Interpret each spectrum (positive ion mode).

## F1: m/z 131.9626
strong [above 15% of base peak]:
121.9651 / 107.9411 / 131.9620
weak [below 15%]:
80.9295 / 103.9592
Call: Reads as inorganic or metal-containing ion. Observed at 356 s.

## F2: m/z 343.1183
strong [above 15% of base peak]:
343.1184 [C19H19O6+ precursor] / 313.0723 [C17H13O6+ loss of C2H6]
weak [below 15%]:
299.0877 / 327.0870 [C18H15O6+ loss of CH4] / 297.0725 [C17H13O5+ loss of C2H6O] / 282.0878 / 328.0882 / 285.0794 / 309.0808 / 267.0616 / 311.0504 / 311.0925 [C18H15O5+ loss of CH4O] / 150.0281 / 122.1094 / 133.0744 / 153.0091 / 195.0277 [C9H7O5+] / 254.0878 / 310.0756 / 256.0717 / 314.0679 / 295.0775
Call: Ion C19H19O6+, likely [M+H]+ of C19H18O6; structure open. A better scan would help confirm this. Observed at 317 s.

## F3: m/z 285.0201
strong [above 15% of base peak]:
285.0205 [C10H10ClN4O2S+ precursor] / 156.0116 [C6H6NO2S+ (piece *S(=O)(=O)c1ccc(N)cc1)]
weak [below 15%]:
157.0128 / 221.0258 / 108.0461 / 222.0084 / 253.0948 / 144.1095 / 213.8983 / 265.1017 / 158.0081 / 110.0588 / 225.0511 / 78.0313 / 170.9938 / 232.9878 / 265.2421 / 184.0746 / 266.0226 / 139.1124 / 177.1633 / 178.9935
Call: [M+H]+ of C10H9ClN4O2S, probably Sulfachloropyridazine, Nc1ccc(S(=O)(=O)Nc2ccc(Cl)nn2)cc1. Observed at 137 s.
Candidates for C10H9ClN4O2S [M+H]+, with the chance of each: 0.80 Sulfachloropyridazine, Nc1ccc(S(=O)(=O)Nc2ccc(Cl)nn2)cc1 | 0.11 Sulfaclozine, Nc1ccc(S(=O)(=O)Nc2cncc(Cl)n2)cc1 | 0.09 something else

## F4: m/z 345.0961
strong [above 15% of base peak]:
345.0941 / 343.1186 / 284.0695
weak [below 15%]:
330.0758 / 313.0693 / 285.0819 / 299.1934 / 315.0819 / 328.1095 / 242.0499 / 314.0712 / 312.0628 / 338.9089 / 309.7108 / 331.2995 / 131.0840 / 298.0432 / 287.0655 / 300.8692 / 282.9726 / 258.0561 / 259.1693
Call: Ion C18H17O7+, likely [M+H]+ of C18H16O7; structure open. Observed at 294 s.

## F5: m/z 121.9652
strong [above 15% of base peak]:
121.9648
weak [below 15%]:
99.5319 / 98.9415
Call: Reads as inorganic or metal-containing ion. A better scan would help confirm this. Observed at 329 s.

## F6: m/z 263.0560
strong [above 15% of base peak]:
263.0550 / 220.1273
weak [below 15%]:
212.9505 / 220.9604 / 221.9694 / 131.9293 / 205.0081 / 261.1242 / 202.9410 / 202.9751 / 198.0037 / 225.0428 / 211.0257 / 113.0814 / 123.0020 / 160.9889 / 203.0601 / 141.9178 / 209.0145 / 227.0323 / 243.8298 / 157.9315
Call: Reads as siloxane background ion. A better scan would help confirm this. Observed at 288 s.

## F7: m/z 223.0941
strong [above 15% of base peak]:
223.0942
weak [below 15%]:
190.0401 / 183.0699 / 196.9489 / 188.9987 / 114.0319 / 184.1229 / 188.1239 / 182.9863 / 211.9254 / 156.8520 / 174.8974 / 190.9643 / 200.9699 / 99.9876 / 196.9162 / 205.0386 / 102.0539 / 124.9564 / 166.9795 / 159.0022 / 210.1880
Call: Composition C10H16NaO4+; not identified further. This ion alone may not settle the call. Observed at 276 s.

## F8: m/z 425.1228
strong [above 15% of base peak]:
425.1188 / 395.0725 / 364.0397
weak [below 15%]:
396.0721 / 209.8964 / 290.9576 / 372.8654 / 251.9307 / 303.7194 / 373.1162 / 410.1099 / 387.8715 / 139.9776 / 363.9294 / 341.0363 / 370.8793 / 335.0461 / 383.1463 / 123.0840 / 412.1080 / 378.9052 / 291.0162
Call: Composition C21H22NaO8+; not identified further. A better scan would help confirm this. Observed at 315 s.

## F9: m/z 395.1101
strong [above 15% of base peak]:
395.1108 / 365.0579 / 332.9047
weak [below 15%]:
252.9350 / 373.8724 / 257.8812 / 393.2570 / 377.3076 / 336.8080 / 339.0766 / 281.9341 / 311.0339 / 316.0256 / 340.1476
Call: Best ion formula, uncertain: C20H20NaO7+. A better scan would help confirm this. Observed at 291 s.

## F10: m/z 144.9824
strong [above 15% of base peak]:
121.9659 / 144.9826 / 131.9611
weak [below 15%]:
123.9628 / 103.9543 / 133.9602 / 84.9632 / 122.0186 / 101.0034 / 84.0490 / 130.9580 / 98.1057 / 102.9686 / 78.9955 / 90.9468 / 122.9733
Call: Reads as inorganic or metal-containing ion. Observed at 237 s.

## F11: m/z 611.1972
strong [above 15% of base peak]:
301.0710 [C16H13O6+] / 303.0864 [C16H15O6+] / 463.1230 [C22H23O11+] / 609.1822 / 286.0461 / 302.0730 / 464.1306 / 465.1388 [C22H25O11+]
weak [below 15%]:
304.0915 / 258.0535 / 129.0517 / 449.1445 [C22H25O10+] / 177.0548 [C10H9O3+] / 413.1294 [C15H25O13+] / 147.0664 / 281.0649 [C13H13O7+] / 611.1901 [C28H35O15+ precursor] / 153.0160 / 431.1423 / 85.0269 / 287.0497 / 447.1232
Call: Likely Hesperidin, COc1ccc(C2CC(=O)c3c(O)cc(OC4OC(COC5OC(C)C(O)C(O)C5O)C(O)C(O)C4O)cc3O2)cc1O or a close isomer (C28H34O15, [M+H]+). Observed at 168 s.
Candidates for C28H34O15 [M+H]+, with the chance of each: 0.35 Hesperidin, COc1ccc(C2CC(=O)c3c(O)cc(OC4OC(COC5OC(C)C(O)C(O)C5O)C(O)C(O)C4O)cc3O2)cc1O | 0.04 Neohesperidin, COc1ccc(C2CC(=O)c3c(O)cc(OC4OC(CO)C(O)C(O)C4OC4OC(C)C(O)C(O)C4O)cc3O2)cc1O | 0.04 Clematin, COc1cc(C2CC(=O)c3c(O)cc(OC4OC(COC5OC(C)C(O)C(O)C5O)C(O)C(O)C4O)cc3O2)ccc1O | 0.04 COc1ccc(C=CC(=O)c2c(O)cc(OC3OC(CO)C(O)C(O)C3OC3OC(C)C(O)C(O)C3O)cc2O)cc1O | 0.53 something else

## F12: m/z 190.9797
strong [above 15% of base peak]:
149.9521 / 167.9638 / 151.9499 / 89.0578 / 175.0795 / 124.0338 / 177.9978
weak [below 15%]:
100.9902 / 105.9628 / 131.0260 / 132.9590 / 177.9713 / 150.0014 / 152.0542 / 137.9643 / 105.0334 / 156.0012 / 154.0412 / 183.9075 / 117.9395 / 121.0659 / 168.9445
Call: Reads as inorganic or metal-containing ion. A better scan would help confirm this. Observed at 249 s.

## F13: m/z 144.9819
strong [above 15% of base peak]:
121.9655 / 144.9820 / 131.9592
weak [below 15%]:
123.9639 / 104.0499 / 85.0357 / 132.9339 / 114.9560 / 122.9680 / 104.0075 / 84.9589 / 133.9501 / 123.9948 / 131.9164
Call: Reads as inorganic or metal-containing ion. Observed at 161 s.

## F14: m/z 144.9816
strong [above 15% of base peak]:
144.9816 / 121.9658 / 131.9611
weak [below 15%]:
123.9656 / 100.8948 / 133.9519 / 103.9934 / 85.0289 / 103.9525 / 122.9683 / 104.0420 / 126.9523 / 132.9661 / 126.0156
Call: Reads as inorganic or metal-containing ion. Observed at 262 s.

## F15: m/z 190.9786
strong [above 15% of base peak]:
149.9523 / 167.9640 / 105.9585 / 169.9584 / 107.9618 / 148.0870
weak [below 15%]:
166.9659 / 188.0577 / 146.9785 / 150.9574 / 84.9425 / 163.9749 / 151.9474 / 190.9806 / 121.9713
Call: Reads as inorganic or metal-containing ion. Observed at 342 s.

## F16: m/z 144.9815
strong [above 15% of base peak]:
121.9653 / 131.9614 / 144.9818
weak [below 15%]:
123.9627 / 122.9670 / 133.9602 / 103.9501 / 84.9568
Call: Reads as inorganic or metal-containing ion. Observed at 362 s.

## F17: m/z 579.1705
strong [above 15% of base peak]:
271.0607 [C15H11O5+] / 433.1125 [C21H21O10+] / 579.1685 [C27H31O14+ precursor] / 434.1225 / 272.0616
weak [below 15%]:
271.0236 / 271.1009 [C9H19O9+] / 435.1221 / 129.0548 / 361.7535 / 442.0959 / 154.0768 / 273.0652 / 554.1310 / 527.0102 / 558.5228 / 87.0421 / 228.0024 / 75.0446 / 274.0517 / 275.0213 / 493.1833
Call: Tentatively Isorhoifolin, CC1OC(OCC2OC(Oc3cc(O)c4c(=O)cc(-c5ccc(O)cc5)oc4c3)C(O)C(O)C2O)C(O)C(O)C1O or a related isomer (C27H30O14, [M+H]+). Observed at 160 s.
Candidates for C27H30O14 [M+H]+, with the chance of each: 0.66 Isorhoifolin, CC1OC(OCC2OC(Oc3cc(O)c4c(=O)cc(-c5ccc(O)cc5)oc4c3)C(O)C(O)C2O)C(O)C(O)C1O | 0.34 something else

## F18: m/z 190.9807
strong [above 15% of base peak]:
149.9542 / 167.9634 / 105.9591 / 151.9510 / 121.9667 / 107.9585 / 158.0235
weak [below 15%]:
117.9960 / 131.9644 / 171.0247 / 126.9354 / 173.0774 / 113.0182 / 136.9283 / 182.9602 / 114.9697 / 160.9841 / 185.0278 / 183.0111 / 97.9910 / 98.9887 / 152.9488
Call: Reads as inorganic or metal-containing ion. A better scan would help confirm this. Observed at 289 s.

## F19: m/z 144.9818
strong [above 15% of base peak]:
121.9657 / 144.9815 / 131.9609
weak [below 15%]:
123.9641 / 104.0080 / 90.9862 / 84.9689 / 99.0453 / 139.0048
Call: Reads as inorganic or metal-containing ion. Observed at 185 s.

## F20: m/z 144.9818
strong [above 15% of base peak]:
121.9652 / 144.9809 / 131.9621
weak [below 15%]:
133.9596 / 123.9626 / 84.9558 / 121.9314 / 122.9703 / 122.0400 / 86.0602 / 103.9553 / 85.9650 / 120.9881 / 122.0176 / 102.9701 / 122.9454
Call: Reads as inorganic or metal-containing ion. Observed at 308 s.

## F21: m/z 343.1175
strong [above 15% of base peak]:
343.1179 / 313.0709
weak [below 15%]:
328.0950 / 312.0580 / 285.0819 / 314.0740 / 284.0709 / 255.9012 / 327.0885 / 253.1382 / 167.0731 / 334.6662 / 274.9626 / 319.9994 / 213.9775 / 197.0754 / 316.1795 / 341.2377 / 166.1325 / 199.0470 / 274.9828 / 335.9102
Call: Ion C19H19O6+, likely [M+H]+ of C19H18O6; structure open. Observed at 294 s.

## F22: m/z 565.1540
strong [above 15% of base peak]:
433.1122 [C21H21O10+] / 313.0710 [C17H13O6+] / 283.0612 [C16H11O5+] / 415.1059 [C14H23O14+] / 337.0697 [C19H13O6+] / 284.0620 / 379.0817 / 434.1190 / 397.0934
weak [below 15%]:
314.0713 / 309.0825 [C11H17O10+] / 295.0597 [C17H11O5+] / 430.0365 / 271.0547 / 296.0659 / 281.0844 [C10H17O9+] / 338.0759 / 267.0648 [C16H11O4+] / 367.0813 [C20H15O7+] / 323.0958 [C12H19O10+] / 351.0887 [C13H19O11+] / 453.2120
Call: Tentatively O=c1cc(-c2ccc(O)cc2)oc2c(C3OC(CO)C(O)C(O)C3OC3OC(CO)C(O)C3O)c(O)cc(O)c12 or a related isomer (C26H28O14, [M+H]+). Observed at 135 s.
Candidates for C26H28O14 [M+H]+, with the chance of each: 0.10 Isovitexin 2''-O-arabinoside, O=c1cc(-c2ccc(O)cc2)oc2cc(O)c(C3OC(CO)C(O)C(O)C3OC3OCC(O)C(O)C3O)c(O)c12 | 0.06 O=c1cc(-c2ccc(O)cc2)oc2c(C3OC(CO)C(O)C(O)C3OC3OCC(O)C(O)C3O)c(O)cc(O)c12 | 0.04 O=c1cc(-c2ccc(O)cc2)oc2c(C3OC(CO)C(O)C(O)C3OC3OC(CO)C(O)C3O)c(O)cc(O)c12 | 0.80 something else

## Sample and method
Organism or sample type: Citrus sinensis
MS platform: maXis 4G
Extract: ethanol
Material: leaf
Strain: Valencia orange
Study: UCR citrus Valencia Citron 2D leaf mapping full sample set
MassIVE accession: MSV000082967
